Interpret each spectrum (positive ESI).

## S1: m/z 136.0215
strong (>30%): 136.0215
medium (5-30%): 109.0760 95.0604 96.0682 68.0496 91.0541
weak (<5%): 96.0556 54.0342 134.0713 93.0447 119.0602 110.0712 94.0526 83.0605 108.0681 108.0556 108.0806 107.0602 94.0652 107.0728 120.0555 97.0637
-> Ion formula probably C7H6NS+. The call may need more than this one scan. Observed at 9.8 min.

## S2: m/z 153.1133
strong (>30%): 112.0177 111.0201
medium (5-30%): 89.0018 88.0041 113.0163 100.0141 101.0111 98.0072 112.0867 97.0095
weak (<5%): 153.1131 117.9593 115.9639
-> The ion is C7H13N4+. A better scan would help confirm this. Much of the strong signal is not assigned to this ion. Observed at 9.9 min.

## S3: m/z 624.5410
strong (>30%): 71.0856 [C5H11+] 57.0702 [C4H9+] 85.1011 [C6H13+] 59.0494 [C3H7O+]
medium (5-30%): 313.3102 [C20H41O2+] 117.0908 [C6H13O2+] 255.2684 [C17H35O+] 99.1168 [C7H15+] 197.2262 [C14H29+] 103.0753 [C5H11O2+] 97.1012 [C7H13+] 297.2796 [C19H37O2+] 311.2953 69.9877
weak (<5%): 283.2625 [C18H35O2+] 69.0700 [C5H9+] 127.1481 69.9837 83.0854 57.0338 95.0857 113.1319 89.0594 81.0700
-> Ion formula probably C34H74NO8+. Observed at 9.8 min.
Possible structures for C34H70O8 [M+NH4]+ (probability): CCCCCCCCCCCCCCCOCC(C)OCC(C)OCC(C)OCC(C)OCC(C)OCCOCCO 0.06 | CCCCCCCCCCCCCOCC(C)OCC(C)OCC(C)OCC(C)OCC(C)OCC(C)OCC(C)O (in silico) 0.06 | CCCCCCCCCCCCCCCCOCC(C)OCC(C)OCC(C)OCC(C)OCCOCCOCCO (in silico) 0.05 | not listed 0.83

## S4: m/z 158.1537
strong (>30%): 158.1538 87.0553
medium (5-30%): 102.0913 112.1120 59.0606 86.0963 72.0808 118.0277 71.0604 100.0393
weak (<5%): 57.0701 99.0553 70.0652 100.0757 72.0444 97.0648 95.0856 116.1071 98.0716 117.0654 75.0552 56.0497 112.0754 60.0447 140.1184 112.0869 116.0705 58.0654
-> The ion is C9H20NO+. Possibly formed in the source. Observed at 9.9 min.

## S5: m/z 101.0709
strong (>30%): 59.0606 [C2H7N2+ loss of C2H2O]
medium (5-30%): 60.0446 [C2H6NO+ loss of C2H3N] 101.0709 [C4H9N2O+ precursor] 56.0498 [C3H6N+ loss of CH3NO]
weak (<5%): 58.0654
-> C4H9N2O+; most likely C4H8N2O as [M+H]+. No structure assigned. Observed at 9.9 min.

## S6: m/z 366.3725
strong (>30%): 366.3727 [C24H48NO+ precursor] 97.1012 [C7H13+] 83.0855 [C6H11+] 69.0699 [C5H9+] 349.3460 [C24H45O+ loss of NH3] 57.0702 [C4H9+]
medium (5-30%): 95.0855 [C7H11+] 81.0699 [C6H9+] 111.1168 [C8H15+] 71.0856 [C5H11+] 331.3354 [C24H43+ loss of H2O + NH3] 135.1168 [C10H15+] 109.1011 [C8H13+] 121.1012 [C9H13+] 114.0912 [C6H12NO+] 149.1325 [C11H17+] 85.1011 [C6H13+] 55.0545 [C4H7+] 100.0756 [C5H10NO+] 123.1167 [C9H15+] 111.0804 [C7H11O+] 97.0648 [C6H9O+] 93.0698 [C7H9+] 128.1069 [C7H14NO+] 67.0543 [C5H7+] 107.0855 [C8H11+] 163.1479 [C12H19+] 125.1324 [C9H17+]
-> C24H48NO+; most likely C24H47NO as [M+H]+. No structure assigned. Likely class: Fatty Acyls. Observed at 9.8 min.

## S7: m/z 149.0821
strong (>30%): 149.0820 [C7H9N4+ precursor] 105.0335
medium (5-30%): 67.0292 [C3H3N2+ loss of C4H6N2] 122.0712 [C6H8N3+ loss of HCN] 107.0603 [C6H7N2+ loss of CH2N2] 108.0683 [C6H8N2+•] 68.0495 [C4H6N+ loss of C3H3N3] 109.0763 [C6H9N2+ loss of CN2] 140.0819
weak (<5%): 108.0561 [C5H6N3+ loss of C2H3N] 110.0837 106.0369 81.0446 [C4H5N2+ loss of C3H4N2] 66.0339 [C4H4N+ loss of C3H5N3] 133.0757
-> C7H9N4+; most likely C7H8N4 as [M+H]+. No structure assigned. Observed at 9.7 min.
Possible structures for C7H8N4 [M+H]+ (probability): (4,6-Dimethylpyrimidin-2-yl)cyanamide, Cc1cc(C)nc(NC#N)n1 0.17 | (2,6-dimethylpyrimidin-4-yl)cyanamide, Cc1cc(NC#N)nc(C)n1 0.10 | 5,7-dimethyl-[1,2,4]triazolo[1,5-a]pyrimidine, Cc1cc(C)n2ncnc2n1 0.06 | not listed 0.67

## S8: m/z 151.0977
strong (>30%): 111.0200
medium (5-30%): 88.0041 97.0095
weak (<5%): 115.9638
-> The ion is C7H11N4+. A better scan would help confirm this. Much of the strong signal is not assigned to this ion. Observed at 9.7 min.

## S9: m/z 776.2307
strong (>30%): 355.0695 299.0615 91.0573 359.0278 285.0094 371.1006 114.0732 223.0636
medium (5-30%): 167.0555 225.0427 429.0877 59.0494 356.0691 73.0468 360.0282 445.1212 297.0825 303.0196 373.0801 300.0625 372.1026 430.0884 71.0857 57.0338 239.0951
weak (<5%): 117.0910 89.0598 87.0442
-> Likely siloxane background ion. Observed at 10.0 min.

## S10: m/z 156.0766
strong (>30%): 114.0913 110.0712 [C5H8N3+ loss of CH2O2] 98.0475 69.0448 [C3H5N2+ loss of C3H5NO2]
medium (5-30%): 139.0741 [C6H9N3O+•] 114.1025 115.0946 97.0760 [C5H9N2+ loss of CHNO2] 112.0870 [C5H10N3+ loss of CO2] 114.0165 72.0808 [C4H10N+ loss of C2N2O2] 111.0916 98.0964 70.0651 [C4H8N+ loss of C2H2N2O2] 115.0503 [C4H7N2O2+ loss of C2H3N] 114.0661 [C4H8N3O+ loss of C2H2O] 138.1023 156.0770 [C6H10N3O2+ precursor] 139.1226 84.0556 [C3H6N3+ loss of C3H4O2] 73.0760 [C3H9N2+ loss of C3HNO2] 113.1071 58.0654 [C3H8N+ loss of C3H2N2O2] 97.0651 85.0759 [C4H9N2+ loss of C2HNO2] 59.0606 [C2H7N2+ loss of C4H3NO2] 98.0713 [C4H8N3+ loss of C2H2O2]
weak (<5%): 59.0368
-> The ion is C6H10N3O2+. Observed at 10.0 min.

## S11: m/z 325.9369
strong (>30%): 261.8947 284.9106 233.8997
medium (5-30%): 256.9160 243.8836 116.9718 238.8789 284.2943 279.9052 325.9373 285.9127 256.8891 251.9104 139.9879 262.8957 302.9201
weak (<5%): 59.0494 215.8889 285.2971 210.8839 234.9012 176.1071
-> Likely inorganic or metal-containing ion. Observed at 9.9 min.

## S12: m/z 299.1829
strong (>30%): 299.1827 [C14H28NaO5+ precursor]
medium (5-30%): 59.0494 [C3H7O+] 87.0440 [C4H7O2+] 89.0597 [C4H9O2+] 253.1776 [C13H26NaO3+ loss of CH2O2] 57.0701 [C4H9+]
weak (<5%): 257.2660 283.1755 173.1534 [C10H21O2+] 133.0858 [C6H13O3+] 115.1115 [C7H15O+] 95.0855 [C7H11+] 117.0909 [C6H13O2+] 83.0854 [C6H11+] 97.1013 [C7H13+] 177.1120 [C8H17O4+] 175.0966 [C8H15O4+] 148.0763 199.0728 113.0237 [C5H5O3+] 71.0490 [C4H7O+] 60.0528 278.2884 99.0806 [C6H11O+] 85.0645 [C5H9O+] 258.2780 58.0653 110.0712
-> C14H28NaO5+; most likely C14H28O5 as [M+Na]+. No structure assigned. Another ion of the same compound would help confirm this. Observed at 9.9 min.

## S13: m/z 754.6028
strong (>30%): 71.0855 [C5H11+] 57.0701 [C4H9+] 85.1011 [C6H13+] 171.1378 [C10H19O2+] 59.0494 [C3H7O+] 199.1691 [C12H23O2+] 185.1536 [C11H21O2+]
medium (5-30%): 87.0441 [C4H7O2+] 227.2006 [C14H27O2+] 89.0599 754.5997 [C40H84NO11+ precursor] 70.0857 99.1169 [C7H15+] 117.0909 [C6H13O2+] 133.0857
weak (<5%): 109.1009 [C8H13+] 157.1225 [C9H17O2+] 73.0284 [C3H5O2+] 97.1014 [C7H13+] 101.0964 [C6H13O+] 257.2478 [C16H33O2+] 95.0856 [C7H11+] 199.2041 57.0337 81.0700 113.0597 143.1061 171.1744
-> C40H84NO11+; most likely C40H80O11 as [M+NH4]+. No structure assigned. Observed at 9.9 min.

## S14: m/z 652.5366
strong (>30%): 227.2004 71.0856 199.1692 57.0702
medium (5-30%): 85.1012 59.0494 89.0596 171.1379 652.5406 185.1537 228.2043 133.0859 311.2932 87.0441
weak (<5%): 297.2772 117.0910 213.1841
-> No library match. Candidate ion formulas, none certain: C35H74NO9+ (score 0.10, explains 85%). Low-mass fragments fit 171.1379 C10H19O2+, 133.0859 C6H13O3+, 89.0596 C4H9O2+, 87.0441 C4H7O2+, 85.1012 C6H13+, 71.0856 C5H11+, 59.0494 C3H7O+, 57.0702 C4H9+. Often a marker: 89.0596 (polyethylene glycol unit); isomers are possible. Observed at 9.7 min.

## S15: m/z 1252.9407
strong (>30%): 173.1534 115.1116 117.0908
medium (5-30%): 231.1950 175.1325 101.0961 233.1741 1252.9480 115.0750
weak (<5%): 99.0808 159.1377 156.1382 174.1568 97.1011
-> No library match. No formula scored well. Low-mass fragments fit 173.1534 C10H21O2+, 117.0908 C6H13O2+, 115.1116 C7H15O+, 115.0750 C6H11O2+, 101.0961 C6H13O+. Observed at 9.9 min.

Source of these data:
Source given for the study: built environment
Acquired on: Q Exactive
Study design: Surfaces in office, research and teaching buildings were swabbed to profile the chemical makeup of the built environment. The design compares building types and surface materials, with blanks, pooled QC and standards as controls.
This injection: method: C18 positive ESI Q Exactive Plus; setting: office building; surface location: building_door_handle; extract: 50% ethanol; material: metal surface swab
Study: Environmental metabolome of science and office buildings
Tags: built environment
